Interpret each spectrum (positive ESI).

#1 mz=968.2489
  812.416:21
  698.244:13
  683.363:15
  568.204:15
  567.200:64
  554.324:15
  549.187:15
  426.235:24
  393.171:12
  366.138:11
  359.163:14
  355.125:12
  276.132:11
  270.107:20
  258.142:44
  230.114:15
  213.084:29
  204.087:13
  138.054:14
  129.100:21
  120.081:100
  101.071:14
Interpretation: Fragments with one fitting formula: 120.081 C8H10N+, 101.071 C4H9N2O+. RT 5.2 min.

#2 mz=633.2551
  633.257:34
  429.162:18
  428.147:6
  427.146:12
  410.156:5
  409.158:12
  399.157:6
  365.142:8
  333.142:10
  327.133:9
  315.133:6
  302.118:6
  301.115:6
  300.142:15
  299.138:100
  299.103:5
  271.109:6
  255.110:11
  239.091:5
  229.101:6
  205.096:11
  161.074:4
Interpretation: Ion formula probably C33H37N4O9+. (p = 0.66). RT 5.3 min.
Peak assignments: 205.096: C11H13N2O2+; 299.103: C16H15N2O4+; 299.138: C17H19N2O3+; 315.133: C17H19N2O4+; 327.133: C18H19N2O4+; 333.142: C17H21N2O5+; 399.157: C26H23O4+; 633.257: C33H37N4O9+ precursor

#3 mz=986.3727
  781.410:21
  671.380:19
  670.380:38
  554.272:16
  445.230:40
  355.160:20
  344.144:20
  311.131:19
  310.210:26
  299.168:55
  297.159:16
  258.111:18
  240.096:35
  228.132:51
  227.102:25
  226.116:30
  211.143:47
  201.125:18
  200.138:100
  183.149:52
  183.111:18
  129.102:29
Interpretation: Unassigned. RT 5.4 min.

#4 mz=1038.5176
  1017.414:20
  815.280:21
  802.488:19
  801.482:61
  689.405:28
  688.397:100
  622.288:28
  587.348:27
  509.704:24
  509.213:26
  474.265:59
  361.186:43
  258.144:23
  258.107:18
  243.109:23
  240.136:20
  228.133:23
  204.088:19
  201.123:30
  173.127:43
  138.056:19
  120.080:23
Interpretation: Fragments with one fitting formula: 120.080 C8H10N+. RT 5.5 min.

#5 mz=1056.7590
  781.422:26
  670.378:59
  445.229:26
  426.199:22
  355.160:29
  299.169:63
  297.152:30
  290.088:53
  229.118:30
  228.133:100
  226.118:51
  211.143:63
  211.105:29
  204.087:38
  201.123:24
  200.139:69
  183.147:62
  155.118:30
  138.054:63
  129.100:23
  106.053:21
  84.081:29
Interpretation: Fragments with one fitting formula: 155.118 C8H15N2O+, 84.081 C5H10N+. RT 5.6 min.

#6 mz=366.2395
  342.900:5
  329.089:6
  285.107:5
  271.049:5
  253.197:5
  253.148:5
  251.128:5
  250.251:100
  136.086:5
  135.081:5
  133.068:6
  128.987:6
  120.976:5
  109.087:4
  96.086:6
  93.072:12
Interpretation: The ion is C17H37NO5P+. RT 5.6 min.

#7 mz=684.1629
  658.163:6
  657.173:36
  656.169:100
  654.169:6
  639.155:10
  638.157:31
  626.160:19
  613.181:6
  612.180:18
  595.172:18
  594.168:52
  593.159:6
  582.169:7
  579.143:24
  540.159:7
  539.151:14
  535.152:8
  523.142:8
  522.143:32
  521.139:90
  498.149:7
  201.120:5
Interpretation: Neutral losses: CO to 656.169, CH2O2 to 638.157. RT 5.6 min.

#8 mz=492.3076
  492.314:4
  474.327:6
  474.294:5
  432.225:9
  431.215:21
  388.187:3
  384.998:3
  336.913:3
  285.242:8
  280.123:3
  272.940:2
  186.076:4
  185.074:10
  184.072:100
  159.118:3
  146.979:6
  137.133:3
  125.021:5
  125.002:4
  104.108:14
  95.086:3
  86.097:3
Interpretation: Likely the lipid LPC 16:2 (C24H46NO7P, [M+H]+). (p = 0.79). RT 5.9 min.
Peak assignments: 184.072: C5H15NO4P+; 285.242: C17H33O3+; 474.294: C24H45NO6P+

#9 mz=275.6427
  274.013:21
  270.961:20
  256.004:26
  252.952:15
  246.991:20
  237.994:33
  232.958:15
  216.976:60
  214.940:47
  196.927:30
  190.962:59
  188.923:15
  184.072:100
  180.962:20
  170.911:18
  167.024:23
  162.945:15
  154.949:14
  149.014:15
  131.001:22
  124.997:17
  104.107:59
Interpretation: No confident match or formula. RT 6.1 min.

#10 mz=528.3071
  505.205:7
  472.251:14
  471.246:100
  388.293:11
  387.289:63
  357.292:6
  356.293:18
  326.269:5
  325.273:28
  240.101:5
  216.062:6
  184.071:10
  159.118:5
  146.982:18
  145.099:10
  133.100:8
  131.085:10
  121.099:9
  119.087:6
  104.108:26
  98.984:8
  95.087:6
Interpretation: Ion formula probably C27H47NO7P+. (p = 0.55). RT 6.4 min.
Peak assignments: 98.984: H4O4P+; 131.085: C10H11+; 133.100: C10H13+; 216.062: C5H15NO6P+; 240.101: C15H14NO2+; 325.273: C20H37O3+; 326.269: C19H36NO3+; 356.293: C24H38NO+; 387.289: C25H39O3+; 471.246: C24H40O7P+

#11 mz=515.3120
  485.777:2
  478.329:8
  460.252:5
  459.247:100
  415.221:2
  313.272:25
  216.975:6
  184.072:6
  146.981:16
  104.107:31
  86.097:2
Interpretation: Neutral losses: C4H8 to 459.247. Fragments with one fitting formula: 104.107 C5H14NO+. RT 6.6 min.

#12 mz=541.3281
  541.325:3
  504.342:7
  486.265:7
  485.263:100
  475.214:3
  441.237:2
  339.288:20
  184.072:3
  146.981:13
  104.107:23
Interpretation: Neutral losses: C4H8 to 485.263. Fragments with one fitting formula: 104.107 C5H14NO+. RT 6.7 min.

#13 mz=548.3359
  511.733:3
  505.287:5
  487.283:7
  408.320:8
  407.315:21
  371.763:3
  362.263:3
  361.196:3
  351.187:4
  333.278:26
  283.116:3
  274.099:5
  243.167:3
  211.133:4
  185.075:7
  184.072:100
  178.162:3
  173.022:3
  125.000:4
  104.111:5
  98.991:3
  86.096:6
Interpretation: Ion formula probably C27H51NO8P+. Class: Glycerophospholipids. (p = 0.86). RT 6.8 min.
Peak assignments: 86.096: C5H12N+; 125.000: C2H6O4P+; 184.072: C5H15NO4P+; 333.278: C22H37O2+; 407.315: C25H43O4+; 487.283: C25H44O7P+; 505.287: C25H46O8P+

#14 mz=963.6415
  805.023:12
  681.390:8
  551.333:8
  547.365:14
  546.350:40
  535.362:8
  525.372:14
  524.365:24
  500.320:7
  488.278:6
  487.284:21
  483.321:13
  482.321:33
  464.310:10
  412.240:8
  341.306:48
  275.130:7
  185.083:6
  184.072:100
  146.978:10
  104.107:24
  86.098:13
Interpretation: Ion formula probably C46H97N2O14P2+. This scan alone may not settle the call. (p = 0.77). RT 7.1 min.
Peak assignments: 104.107: C5H14NO+; 184.072: C5H15NO4P+; 482.321: C23H49NO7P+; 535.362: C23H57N2O7P2+; 547.365: C24H57N2O7P2+

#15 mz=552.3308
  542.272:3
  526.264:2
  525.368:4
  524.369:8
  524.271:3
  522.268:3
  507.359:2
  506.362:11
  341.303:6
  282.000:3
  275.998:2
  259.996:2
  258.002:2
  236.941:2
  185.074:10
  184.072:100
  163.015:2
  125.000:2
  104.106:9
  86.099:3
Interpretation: Ion formula probably C26H51NO9P+. This scan alone may not settle the call. (p = 0.78). RT 7.2 min.
Peak assignments: 104.106: C5H14NO+; 184.072: C5H15NO4P+; 341.303: C21H41O3+

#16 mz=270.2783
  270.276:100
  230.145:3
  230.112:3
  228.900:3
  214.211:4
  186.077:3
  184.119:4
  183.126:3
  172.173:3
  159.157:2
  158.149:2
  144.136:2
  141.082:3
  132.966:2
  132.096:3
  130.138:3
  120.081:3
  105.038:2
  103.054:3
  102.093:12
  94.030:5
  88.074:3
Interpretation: No confident match or formula. RT 8.0 min.

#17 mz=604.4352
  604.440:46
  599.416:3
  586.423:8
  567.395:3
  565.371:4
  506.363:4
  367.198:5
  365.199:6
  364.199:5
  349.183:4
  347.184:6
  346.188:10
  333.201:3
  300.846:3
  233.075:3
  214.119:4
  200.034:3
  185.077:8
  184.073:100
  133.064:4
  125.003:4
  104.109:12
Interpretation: Likely the lipid LPC 24:2 (C32H62NO7P, [M+H]+). (p = 0.76). RT 8.2 min.
Peak assignments: 184.073: C5H15NO4P+; 586.423: C32H61NO6P+

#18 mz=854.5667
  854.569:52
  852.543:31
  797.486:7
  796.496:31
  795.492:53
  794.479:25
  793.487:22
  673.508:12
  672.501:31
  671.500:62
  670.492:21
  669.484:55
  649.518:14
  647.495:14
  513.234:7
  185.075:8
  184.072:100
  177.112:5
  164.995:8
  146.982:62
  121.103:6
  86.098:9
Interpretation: Ion C50H81NO8P+, likely [M+H]+ of C50H80NO8P; structure open. Class: Glycerophospholipids. (p = 0.85). RT 9.3 min.
Peak assignments: 164.995: C4H6O5P+; 184.072: C5H15NO4P+; 795.492: C47H72O8P+; 796.496: C47H73O8P+•; 854.569: C50H81NO8P+ precursor

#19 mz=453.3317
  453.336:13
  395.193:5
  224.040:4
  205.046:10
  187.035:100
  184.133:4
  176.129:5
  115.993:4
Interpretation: Ion formula probably C28H46NaO3+. (p = 0.58). RT 9.8 min.
Peak assignments: 187.035: C9H8NaO3+; 453.336: C28H46NaO3+ precursor
Chance of each structure for C28H46O3 [M+Na]+: Cc1c(O)cc2c(c1C=O)OC(C)(CCCC(C)CCCC(C)CCCC(C)C)CC2 (11%); Cc1cc(O)c(C=O)c2c1OC(C)(CCCC(C)CCCC(C)CCCC(C)C)CC2 (10%); CC(=O)c1c(O)ccc2c1OC(C)(CCCC(C)CCCC(C)CCCC(C)C)CC2 (6%); CC(=O)c1cc2c(cc1O)OC(C)(CCCC(C)CCCC(C)CCCC(C)C)CC2 (4%); not listed (69%)

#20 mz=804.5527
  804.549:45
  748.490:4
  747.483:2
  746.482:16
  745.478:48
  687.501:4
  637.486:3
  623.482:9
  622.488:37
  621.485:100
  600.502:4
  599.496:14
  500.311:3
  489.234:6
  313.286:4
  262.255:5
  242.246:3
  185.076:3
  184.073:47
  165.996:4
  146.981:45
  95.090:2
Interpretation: Ion C44H80NNaO8P+, likely [M+Na]+ of C44H80NO8P; structure open. Class: Glycerophospholipids. (p = 0.80). RT 10.3 min.
Peak assignments: 146.981: C2H5NaO4P+; 489.234: C25H39NaO6P+; 745.478: C41H71NaO8P+; 804.549: C44H80NNaO8P+ precursor

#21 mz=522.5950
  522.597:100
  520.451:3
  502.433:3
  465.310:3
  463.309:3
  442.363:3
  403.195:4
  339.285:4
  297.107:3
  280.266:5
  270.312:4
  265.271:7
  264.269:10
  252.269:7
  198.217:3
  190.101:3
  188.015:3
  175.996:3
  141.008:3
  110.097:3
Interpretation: Ion formula probably C36H76N+. RT 10.5 min.

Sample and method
Organism or sample type: Mus musculus
MS platform: impact
Material: caecum tissue
Extract: methanol-water (1:1)
Health: colorectal cancer
Method: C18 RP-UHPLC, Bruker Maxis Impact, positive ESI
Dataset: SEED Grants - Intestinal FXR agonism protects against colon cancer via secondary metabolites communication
